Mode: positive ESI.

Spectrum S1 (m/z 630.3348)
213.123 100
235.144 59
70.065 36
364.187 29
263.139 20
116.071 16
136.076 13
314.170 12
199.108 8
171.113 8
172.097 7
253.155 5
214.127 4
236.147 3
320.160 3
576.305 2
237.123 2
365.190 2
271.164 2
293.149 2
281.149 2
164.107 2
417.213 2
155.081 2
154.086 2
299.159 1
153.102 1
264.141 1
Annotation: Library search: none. No formula scored well. Fragments with one fitting formula: 172.097 C8H14NO3+, 171.113 C8H15N2O2+, 136.076 C8H10NO+, 116.071 C5H10NO2+, 70.065 C4H8N+. RT 2.3 min.

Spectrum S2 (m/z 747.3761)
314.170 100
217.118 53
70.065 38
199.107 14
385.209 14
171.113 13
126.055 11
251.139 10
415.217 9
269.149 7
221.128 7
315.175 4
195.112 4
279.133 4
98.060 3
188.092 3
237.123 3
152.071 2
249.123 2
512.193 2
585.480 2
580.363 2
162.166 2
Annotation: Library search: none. No formula scored well. Fragments with one fitting formula: 171.113 C8H15N2O2+, 126.055 C6H8NO2+, 70.065 C4H8N+. RT 1.9 min.

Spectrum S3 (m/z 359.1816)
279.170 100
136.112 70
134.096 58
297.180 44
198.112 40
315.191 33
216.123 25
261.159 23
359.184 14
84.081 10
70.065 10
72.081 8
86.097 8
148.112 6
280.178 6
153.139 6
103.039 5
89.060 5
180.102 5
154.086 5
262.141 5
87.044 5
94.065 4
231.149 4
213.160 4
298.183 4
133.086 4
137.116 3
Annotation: Ion formula probably C16H27N2O7+. Another ion of the same compound would help confirm this. (p = 0.52). RT 2.2 min.
Fragment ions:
70.065 = C4H8N+
72.081 = C4H10N+
84.081 = C5H10N+
86.097 = C5H12N+
87.044 = C4H7O2+
89.060 = C4H9O2+
94.065 = C6H8N+
103.039 = C4H7O3+
134.096 = C9H12N+
136.112 = C9H14N+
148.112 = C10H14N+
153.139 = C9H17N2+
154.086 = C8H12NO2+
180.102 = C10H14NO2+ (loss of C6H13NO5)
198.112 = C10H16NO3+ (loss of C6H11NO4)
216.123 = C10H18NO4+ (loss of C6H9NO3)
231.149 = C14H19N2O+ (loss of C2H8O6)
261.159 = C15H21N2O2+ (loss of CH6O5)
279.170 = C15H23N2O3+ (loss of CH4O4)
297.180 = C15H25N2O4+ (loss of CH2O3)
315.191 = C15H27N2O5+ (loss of CO2)
359.184 = C16H27N2O7+ precursor

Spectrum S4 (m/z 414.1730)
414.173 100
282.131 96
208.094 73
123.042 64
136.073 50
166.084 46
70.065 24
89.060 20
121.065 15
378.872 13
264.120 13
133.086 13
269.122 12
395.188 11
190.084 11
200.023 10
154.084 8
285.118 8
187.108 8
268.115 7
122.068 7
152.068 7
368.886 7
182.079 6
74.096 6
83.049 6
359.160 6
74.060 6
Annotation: C17H29NNaO9+; most likely C17H29NO9 as [M+Na]+. No structure assigned. Another ion of the same compound would help confirm this. (p = 0.70). RT 1.9 min.
Fragment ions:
70.065 = C4H8N+
74.060 = C3H8NO+
74.096 = C4H12N+
83.049 = C5H7O+
89.060 = C4H9O2+
121.065 = C8H9O+
123.042 = C5H8NaO2+
136.073 = C6H11NNaO+
152.068 = C6H11NNaO2+
154.084 = C6H13NNaO2+
166.084 = C7H13NNaO2+
182.079 = C7H13NNaO3+
190.084 = C9H13NNaO2+
208.094 = C9H15NNaO3+
264.120 = C12H19NNaO4+ (loss of C5H10O5)
268.115 = C11H19NNaO5+ (loss of C6H10O4)
269.122 = C10H21O8+ (loss of C7H8NNaO)
282.131 = C12H21NNaO5+ (loss of C5H8O4)
285.118 = C10H21O9+ (loss of C7H8NNa)
414.173 = C17H29NNaO9+ precursor

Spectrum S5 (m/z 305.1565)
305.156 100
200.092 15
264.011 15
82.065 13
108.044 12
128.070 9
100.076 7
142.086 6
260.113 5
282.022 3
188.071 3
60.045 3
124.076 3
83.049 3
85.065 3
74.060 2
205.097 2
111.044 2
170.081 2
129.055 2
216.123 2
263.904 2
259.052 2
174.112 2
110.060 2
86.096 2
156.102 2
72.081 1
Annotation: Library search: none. No formula scored well. Fragments with one fitting formula: 174.112 C8H16NO3+, 142.086 C7H12NO2+, 128.070 C6H10NO2+, 124.076 C7H10NO+, 111.044 C6H7O2+, 110.060 C6H8NO+, 108.044 C6H6NO+, 100.076 C5H10NO+, 86.096 C5H12N+, 85.065 C5H9O+, 83.049 C5H7O+, 82.065 C5H8N+, 74.060 C3H8NO+, 72.081 C4H10N+, 60.045 C2H6NO+. RT 1.9 min.

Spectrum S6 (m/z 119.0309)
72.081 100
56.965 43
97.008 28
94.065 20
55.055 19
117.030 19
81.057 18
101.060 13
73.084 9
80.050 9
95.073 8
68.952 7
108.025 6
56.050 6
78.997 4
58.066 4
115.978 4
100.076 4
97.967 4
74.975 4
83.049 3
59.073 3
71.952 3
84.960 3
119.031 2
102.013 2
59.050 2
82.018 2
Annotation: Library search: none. No formula scored well. RT 2.1 min.

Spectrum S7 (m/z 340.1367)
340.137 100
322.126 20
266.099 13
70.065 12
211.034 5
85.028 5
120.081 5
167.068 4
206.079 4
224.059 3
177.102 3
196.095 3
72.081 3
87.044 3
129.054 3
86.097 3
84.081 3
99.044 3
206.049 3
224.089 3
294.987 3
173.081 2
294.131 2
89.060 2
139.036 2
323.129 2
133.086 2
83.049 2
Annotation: C14H23NNaO7+; most likely C14H23NO7 as [M+Na]+. No structure assigned. (p = 0.76). RT 2.2 min.
Fragment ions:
70.065 = C4H8N+
72.081 = C4H10N+
83.049 = C5H7O+
84.081 = C5H10N+
85.028 = C4H5O2+
86.097 = C5H12N+
87.044 = C4H7O2+
89.060 = C4H9O2+
99.044 = C5H7O2+
120.081 = C8H10N+
129.054 = C6H9O3+
139.036 = C5H8NaO3+
167.068 = C7H12NaO3+ (loss of C7H11NO4)
173.081 = C8H13O4+ (loss of C6H10NNaO3)
196.095 = C8H15NNaO3+ (loss of C6H8O4)
206.079 = C9H13NNaO3+ (loss of C5H10O4)
224.089 = C9H15NNaO4+ (loss of C5H8O3)
266.099 = C11H17NNaO5+ (loss of C3H6O2)
294.131 = C13H21NNaO5+ (loss of CH2O2)
322.126 = C14H21NNaO6+ (loss of H2O)
340.137 = C14H23NNaO7+ precursor

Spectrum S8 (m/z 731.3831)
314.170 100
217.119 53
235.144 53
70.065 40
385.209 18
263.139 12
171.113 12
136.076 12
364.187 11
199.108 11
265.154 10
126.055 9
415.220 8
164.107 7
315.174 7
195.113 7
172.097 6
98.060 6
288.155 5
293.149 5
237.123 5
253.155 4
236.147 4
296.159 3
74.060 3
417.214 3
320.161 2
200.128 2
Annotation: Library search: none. No formula scored well. Fragments with one fitting formula: 172.097 C8H14NO3+, 171.113 C8H15N2O2+, 164.107 C10H14NO+, 136.076 C8H10NO+, 126.055 C6H8NO2+, 98.060 C5H8NO+, 70.065 C4H8N+. RT 2.3 min.

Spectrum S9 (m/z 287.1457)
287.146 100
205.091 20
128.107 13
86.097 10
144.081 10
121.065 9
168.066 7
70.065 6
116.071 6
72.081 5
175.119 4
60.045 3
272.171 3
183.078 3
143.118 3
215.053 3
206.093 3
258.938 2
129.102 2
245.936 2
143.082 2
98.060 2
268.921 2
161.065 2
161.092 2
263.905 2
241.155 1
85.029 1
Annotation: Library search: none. No formula scored well. Fragments with one fitting formula: 121.065 C8H9O+, 86.097 C5H12N+, 85.029 C4H5O2+, 72.081 C4H10N+, 70.065 C4H8N+, 60.045 C2H6NO+. RT 2.1 min.

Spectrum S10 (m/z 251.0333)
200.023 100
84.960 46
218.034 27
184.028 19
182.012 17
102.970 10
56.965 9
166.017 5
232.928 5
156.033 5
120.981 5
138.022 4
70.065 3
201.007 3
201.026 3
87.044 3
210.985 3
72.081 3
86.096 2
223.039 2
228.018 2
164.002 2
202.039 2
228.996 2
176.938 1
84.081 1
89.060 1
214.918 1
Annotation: Likely calcium adduct ion: CaC9H11N2O4+. (p = 0.64). RT 2.0 min.

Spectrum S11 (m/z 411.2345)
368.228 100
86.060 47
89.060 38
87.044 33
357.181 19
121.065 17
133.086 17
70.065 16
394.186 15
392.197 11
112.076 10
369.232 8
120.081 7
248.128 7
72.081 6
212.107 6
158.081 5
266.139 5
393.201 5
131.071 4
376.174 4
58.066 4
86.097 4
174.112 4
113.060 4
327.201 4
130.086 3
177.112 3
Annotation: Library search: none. No formula scored well. Neutral losses: HNCO to 368.228. Fragments with one fitting formula: 158.081 C7H12NO3+, 121.065 C8H9O+, 120.081 C8H10N+, 112.076 C6H10NO+, 89.060 C4H9O2+, 87.044 C4H7O2+, 86.060 C4H8NO+, 72.081 C4H10N+, 70.065 C4H8N+. RT 2.2 min.

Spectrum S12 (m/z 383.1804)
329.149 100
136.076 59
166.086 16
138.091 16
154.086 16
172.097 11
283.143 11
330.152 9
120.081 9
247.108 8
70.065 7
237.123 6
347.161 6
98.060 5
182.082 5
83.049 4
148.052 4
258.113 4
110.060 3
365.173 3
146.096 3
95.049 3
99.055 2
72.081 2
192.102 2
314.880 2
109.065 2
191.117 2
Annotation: Ion formula probably C18H27N2O7+. (p = 0.57). RT 2.0 min.
Fragment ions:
70.065 = C4H8N+
83.049 = C5H7O+
98.060 = C5H8NO+
120.081 = C8H10N+
136.076 = C8H10NO+
138.091 = C8H12NO+
154.086 = C8H12NO2+
166.086 = C9H12NO2+
172.097 = C8H14NO3+
182.082 = C9H12NO3+
237.123 = C12H17N2O3+ (loss of C6H10O4)
247.108 = C13H15N2O3+ (loss of C5H12O4)
283.143 = C17H19N2O2+ (loss of CH8O5)
329.149 = C18H21N2O4+ (loss of 3 H2O)
347.161 = C18H23N2O5+ (loss of 2 H2O)

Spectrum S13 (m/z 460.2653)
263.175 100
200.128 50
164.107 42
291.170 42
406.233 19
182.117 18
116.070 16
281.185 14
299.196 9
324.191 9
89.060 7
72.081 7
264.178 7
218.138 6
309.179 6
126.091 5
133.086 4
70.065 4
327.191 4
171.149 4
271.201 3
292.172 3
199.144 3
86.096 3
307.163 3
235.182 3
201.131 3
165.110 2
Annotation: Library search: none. No formula scored well. Neutral losses: 3 H2O to 406.233. Fragments with one fitting formula: 164.107 C10H14NO+, 116.070 C5H10NO2+, 89.060 C4H9O2+, 72.081 C4H10N+. RT 2.0 min.

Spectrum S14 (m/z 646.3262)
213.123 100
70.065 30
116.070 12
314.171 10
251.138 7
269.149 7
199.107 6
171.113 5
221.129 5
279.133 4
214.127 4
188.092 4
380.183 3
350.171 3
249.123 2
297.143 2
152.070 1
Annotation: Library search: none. No formula scored well. Fragments with one fitting formula: 116.070 C5H10NO2+, 70.065 C4H8N+. RT 2.0 min.

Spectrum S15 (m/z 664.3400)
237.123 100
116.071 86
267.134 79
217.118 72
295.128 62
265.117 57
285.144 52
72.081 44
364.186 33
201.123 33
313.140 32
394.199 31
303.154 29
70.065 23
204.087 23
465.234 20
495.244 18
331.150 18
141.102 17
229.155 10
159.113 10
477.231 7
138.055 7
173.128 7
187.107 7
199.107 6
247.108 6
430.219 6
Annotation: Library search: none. Candidate ion formulas, none certain: C28H50N5O13+ (100% of fragment height). Fragments with one fitting formula: 173.128 C8H17N2O2+, 159.113 C7H15N2O2+, 141.102 C7H13N2O+, 138.055 C7H8NO2+, 116.071 C5H10NO2+, 72.081 C4H10N+, 70.065 C4H8N+. RT 1.9 min.

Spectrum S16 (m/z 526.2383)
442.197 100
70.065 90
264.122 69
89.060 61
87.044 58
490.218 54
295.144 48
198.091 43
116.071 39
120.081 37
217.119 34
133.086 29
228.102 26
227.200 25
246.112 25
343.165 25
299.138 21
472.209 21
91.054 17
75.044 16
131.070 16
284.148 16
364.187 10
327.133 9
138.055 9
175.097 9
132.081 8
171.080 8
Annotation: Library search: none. Candidate ion formulas, none certain: C24H36N3O10+ (94% of fragment height). Neutral losses: 2 H2O to 490.218. Fragments with one fitting formula: 138.055 C7H8NO2+, 132.081 C9H10N+, 131.070 C6H11O3+, 120.081 C8H10N+, 116.071 C5H10NO2+, 91.054 C7H7+, 89.060 C4H9O2+, 87.044 C4H7O2+, 75.044 C3H7O2+, 70.065 C4H8N+. RT 2.2 min.

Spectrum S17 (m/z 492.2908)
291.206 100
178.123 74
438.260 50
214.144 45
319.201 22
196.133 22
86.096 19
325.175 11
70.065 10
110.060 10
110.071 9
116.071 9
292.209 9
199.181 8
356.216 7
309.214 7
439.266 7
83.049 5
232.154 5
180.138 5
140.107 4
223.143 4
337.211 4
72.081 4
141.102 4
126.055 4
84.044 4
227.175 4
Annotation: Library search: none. No formula scored well. Neutral losses: 3 H2O to 438.260. Fragments with one fitting formula: 116.071 C5H10NO2+, 110.071 C5H8N3+, 110.060 C6H8NO+, 86.096 C5H12N+, 83.049 C5H7O+, 70.065 C4H8N+. RT 2.0 min.

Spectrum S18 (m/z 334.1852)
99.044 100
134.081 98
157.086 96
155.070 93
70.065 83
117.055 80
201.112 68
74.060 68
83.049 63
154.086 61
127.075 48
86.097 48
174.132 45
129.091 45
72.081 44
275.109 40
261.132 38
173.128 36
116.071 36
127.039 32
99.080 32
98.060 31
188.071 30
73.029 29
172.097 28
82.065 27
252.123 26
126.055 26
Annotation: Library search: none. Candidate ion formulas, none certain: C15H28NO7+ (84% of fragment height). If C15H28NO7+: main product ions: 252.123 C13H18NO4+, 201.112 C10H17O4+, 172.097 C8H14NO3+, 157.086 C8H13O3+, 155.070 C8H11O3+, 154.086 C8H12NO2+, 129.091 C7H13O2+, 127.075 C7H11O2+, 127.039 C6H7O3+, 117.055 C5H9O3+, 99.080 C6H11O+, 99.044 C5H7O2+, 83.049 C5H7O+, 73.029 C3H5O2+. RT 2.1 min.

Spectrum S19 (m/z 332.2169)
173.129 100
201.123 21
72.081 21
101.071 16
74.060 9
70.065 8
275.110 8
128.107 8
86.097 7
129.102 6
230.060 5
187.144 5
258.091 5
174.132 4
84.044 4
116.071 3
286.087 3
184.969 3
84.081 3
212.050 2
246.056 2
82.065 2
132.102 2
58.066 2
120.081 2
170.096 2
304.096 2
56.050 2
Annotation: C15H30N3O5+; most likely C15H29N3O5 as [M+H]+. No structure assigned. (p = 0.95). RT 2.2 min.
Ranked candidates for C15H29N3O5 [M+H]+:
Thr-Val-Leu, CC(C)CC(NC(=O)C(NC(=O)C(N)C(C)O)C(C)C)C(=O)O, p=0.20
Thr-Val-Ile, CCC(C)C(NC(=O)C(NC(=O)C(N)C(C)O)C(C)C)C(=O)O, p=0.14
not listed, p=0.66
Fragment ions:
70.065 = C4H8N+
72.081 = C4H10N+
74.060 = C3H8NO+
86.097 = C5H12N+
101.071 = C4H9N2O+
128.107 = C7H14NO+
129.102 = C6H13N2O+
173.129 = C8H17N2O2+ (loss of C7H13NO3)
187.144 = C9H19N2O2+ (loss of C6H11NO3)
201.123 = C9H17N2O3+ (loss of C6H13NO2)

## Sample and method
Organism: Homo sapiens
MS platform: Q Exactive
Study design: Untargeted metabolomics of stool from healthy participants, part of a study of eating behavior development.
Material: stool
Extract: ethanol-water (9:1)
Clinical group: healthy
Method: C18 RP-UHPLC, Q Exactive, positive mode
Study: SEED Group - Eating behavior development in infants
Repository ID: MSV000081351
